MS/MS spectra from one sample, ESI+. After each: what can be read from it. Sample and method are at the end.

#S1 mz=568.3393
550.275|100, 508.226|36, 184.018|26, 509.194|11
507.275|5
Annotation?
Composition C30H51NO7P+; not identified further. This scan alone may not settle the call. Much of the strong signal is not assigned to this ion. Retention time: 395 s.

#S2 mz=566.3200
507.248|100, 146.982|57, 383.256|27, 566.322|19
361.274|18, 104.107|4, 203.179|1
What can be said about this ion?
Probably LPC 20:4, C28H50NO7P, as [M+Na]+. Retention time: 395 s.
Fragment ions: 146.982 C2H5NaO4P+; 361.274 C23H37O3+; 507.248 C25H41NaO7P+ (loss of C3H9N); 566.322 C28H50NNaO7P+ precursor

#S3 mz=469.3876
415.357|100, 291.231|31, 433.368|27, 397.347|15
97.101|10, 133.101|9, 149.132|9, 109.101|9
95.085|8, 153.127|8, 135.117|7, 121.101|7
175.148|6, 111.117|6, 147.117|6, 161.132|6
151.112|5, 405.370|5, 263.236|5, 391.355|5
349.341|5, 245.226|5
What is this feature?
C28H53O5+; most likely C28H52O5 as [M+H]+. No structure assigned. Retention time: 420 s.
Fragment ions: 95.085 C7H11+; 97.101 C7H13+; 109.101 C8H13+; 111.117 C8H15+; 121.101 C9H13+; 133.101 C10H13+; 135.117 C10H15+; 147.117 C11H15+; 149.132 C11H17+; 151.112 C10H15O+; 153.127 C10H17O+; 161.132 C12H17+; 175.148 C13H19+; 245.226 C18H29+; 263.236 C18H31O+; 397.347 C28H45O+ (loss of H8O4); 415.357 C28H47O2+ (loss of 3 H2O); 433.368 C28H49O3+ (loss of 2 H2O)

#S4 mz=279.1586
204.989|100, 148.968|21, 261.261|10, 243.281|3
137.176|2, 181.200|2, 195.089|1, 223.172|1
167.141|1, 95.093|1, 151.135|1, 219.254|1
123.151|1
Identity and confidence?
Composition C16H23O4+; not identified further. This scan alone may not settle the call. Much of the strong signal is not assigned to this ion. Retention time: 368 s.

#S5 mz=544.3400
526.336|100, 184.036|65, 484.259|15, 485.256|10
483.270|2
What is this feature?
Ion formula probably C28H51NO7P+. This scan alone may not settle the call. Retention time: 403 s.

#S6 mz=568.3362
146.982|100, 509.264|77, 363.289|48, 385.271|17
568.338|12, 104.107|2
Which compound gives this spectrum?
Probably LPC 20:3, C28H52NO7P, as [M+Na]+. Retention time: 426 s.
Fragment ions: 146.982 C2H5NaO4P+; 363.289 C23H39O3+; 509.264 C25H43NaO7P+ (loss of C3H9N); 568.338 C28H52NNaO7P+ precursor

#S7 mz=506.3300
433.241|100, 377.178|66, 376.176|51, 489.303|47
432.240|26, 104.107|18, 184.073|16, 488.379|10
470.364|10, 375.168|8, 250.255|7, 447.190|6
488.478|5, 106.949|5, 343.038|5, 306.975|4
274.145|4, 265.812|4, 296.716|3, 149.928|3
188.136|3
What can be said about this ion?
Mass differences fit NH3 to 489.303. Small ions: 104.107 C5H14NO+. No formula scored well. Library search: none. Retention time: 373 s.

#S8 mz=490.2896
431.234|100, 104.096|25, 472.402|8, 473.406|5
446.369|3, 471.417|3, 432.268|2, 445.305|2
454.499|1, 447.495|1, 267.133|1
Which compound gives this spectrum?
Composition C22H46NNaO7P+; not identified further. This scan alone may not settle the call. Much of the strong signal is not assigned to this ion. Retention time: 385 s.

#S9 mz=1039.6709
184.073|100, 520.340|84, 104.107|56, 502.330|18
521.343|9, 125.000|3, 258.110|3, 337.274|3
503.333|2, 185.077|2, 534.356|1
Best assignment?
Ion formula probably C52H101N2O14P2+. Class: Glycerophospholipids. Retention time: 415 s.
Fragment ions: 104.107 C5H14NO+; 184.073 C5H15NO4P+

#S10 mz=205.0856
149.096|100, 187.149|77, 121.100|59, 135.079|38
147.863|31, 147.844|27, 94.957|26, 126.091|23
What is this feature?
Ion formula probably C12H13O3+. Retention time: 430 s.
Ranked candidates for C12H12O3 [M+H]+: 0.13 3,5,6-trimethylbenzene-1,2,4-tricarbaldehyde, Cc1c(C)c(C=O)c(C=O)c(C)c1C=O; 0.04 5-ethyl-7-hydroxy-4-methylchromen-2-one, CCc1cc(O)cc2oc(=O)cc(C)c12; 0.03 2,4,6-trimethylbenzene-1,3,5-tricarbaldehyde, Cc1c(C=O)c(C)c(C=O)c(C)c1C=O; 0.80 other
Fragment ions: 121.100 C9H13+ (loss of C3O3); 135.079 C9H11O+ (loss of C3H2O2); 149.096 C10H13O+ (loss of C2O2)

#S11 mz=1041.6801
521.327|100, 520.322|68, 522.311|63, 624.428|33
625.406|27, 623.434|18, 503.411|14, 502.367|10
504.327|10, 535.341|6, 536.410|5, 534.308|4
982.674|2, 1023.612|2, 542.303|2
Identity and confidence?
Ion formula probably C52H101N2O14P2+. The selected precursor is its M+2 isotope peak. Retention time: 418 s.

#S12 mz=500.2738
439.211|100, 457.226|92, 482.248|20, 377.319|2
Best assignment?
Composition C23H44NNaO7P+; not identified further. This scan alone may not settle the call. Much of the strong signal is not assigned to this ion. Retention time: 427 s.

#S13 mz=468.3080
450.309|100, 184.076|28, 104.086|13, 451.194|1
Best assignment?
Ion formula probably C22H47NO7P+. Much of the strong signal is not assigned to this ion. Retention time: 378 s.

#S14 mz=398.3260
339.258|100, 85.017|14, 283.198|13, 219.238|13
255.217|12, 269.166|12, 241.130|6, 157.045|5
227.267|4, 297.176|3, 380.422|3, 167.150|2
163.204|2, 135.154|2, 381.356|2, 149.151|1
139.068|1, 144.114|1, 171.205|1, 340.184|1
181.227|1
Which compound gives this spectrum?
Composition C23H44NO4+; not identified further. This scan alone may not settle the call. Much of the strong signal is not assigned to this ion. Retention time: 382 s.

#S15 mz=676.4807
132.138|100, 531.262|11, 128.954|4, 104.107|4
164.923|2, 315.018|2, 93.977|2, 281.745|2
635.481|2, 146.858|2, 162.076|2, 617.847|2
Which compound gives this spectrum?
Small ions: 132.138 C7H18NO+. Tentative formulas, best first: C36H72NO6P2+ (57% of fragment height). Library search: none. Retention time: 372 s.

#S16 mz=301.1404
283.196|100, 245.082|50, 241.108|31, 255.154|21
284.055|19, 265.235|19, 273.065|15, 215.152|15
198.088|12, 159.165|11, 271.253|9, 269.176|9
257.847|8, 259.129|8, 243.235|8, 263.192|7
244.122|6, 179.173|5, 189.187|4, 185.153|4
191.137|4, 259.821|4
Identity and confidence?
Ion formula probably C16H22NaO4+. Much of the strong signal is not assigned to this ion. Retention time: 388 s.

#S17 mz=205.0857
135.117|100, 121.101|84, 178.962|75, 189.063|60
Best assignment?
Ion formula probably C12H13O3+. This scan alone may not settle the call. Retention time: 381 s.

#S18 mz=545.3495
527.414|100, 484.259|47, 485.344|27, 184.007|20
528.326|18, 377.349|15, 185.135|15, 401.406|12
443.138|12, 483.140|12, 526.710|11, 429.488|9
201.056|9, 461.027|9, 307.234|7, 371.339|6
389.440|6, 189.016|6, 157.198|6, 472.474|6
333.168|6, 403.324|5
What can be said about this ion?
Ion formula probably C31H50N2O4P+. This ion alone may not settle the call. Much of the strong signal is not assigned to this ion. Retention time: 377 s.

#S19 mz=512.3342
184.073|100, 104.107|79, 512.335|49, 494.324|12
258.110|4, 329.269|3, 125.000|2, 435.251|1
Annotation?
A weak lead: LPC 16:0;O, C24H50NO8P, [M+H]+. Retention time: 404 s.
Fragment ions: 104.107 C5H14NO+; 184.073 C5H15NO4P+; 258.110 C8H21NO6P+; 494.324 C24H49NO7P+ (loss of H2O); 512.335 C24H51NO8P+ precursor

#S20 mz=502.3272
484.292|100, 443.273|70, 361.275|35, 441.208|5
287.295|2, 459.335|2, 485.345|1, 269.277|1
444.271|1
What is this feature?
Ion formula probably C26H49NO6P+. This scan alone may not settle the call. Retention time: 417 s.

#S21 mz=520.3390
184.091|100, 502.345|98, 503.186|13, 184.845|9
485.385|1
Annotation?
Composition C26H51NO7P+; not identified further. This scan alone may not settle the call. Much of the strong signal is not assigned to this ion. Retention time: 399 s.

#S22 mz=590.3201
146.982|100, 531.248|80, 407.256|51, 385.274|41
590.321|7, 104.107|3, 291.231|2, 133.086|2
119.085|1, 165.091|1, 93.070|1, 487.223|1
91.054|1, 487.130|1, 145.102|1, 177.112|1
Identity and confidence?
Probably LPC 22:6, C30H50NO7P, as [M+Na]+. Retention time: 389 s.
Fragment ions: 146.982 C2H5NaO4P+; 385.274 C25H37O3+; 531.248 C27H41NaO7P+ (loss of C3H9N); 590.321 C30H50NNaO7P+ precursor

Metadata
Sample origin: Homo sapiens
Acquired on: LTQ Velos ETD
Sample: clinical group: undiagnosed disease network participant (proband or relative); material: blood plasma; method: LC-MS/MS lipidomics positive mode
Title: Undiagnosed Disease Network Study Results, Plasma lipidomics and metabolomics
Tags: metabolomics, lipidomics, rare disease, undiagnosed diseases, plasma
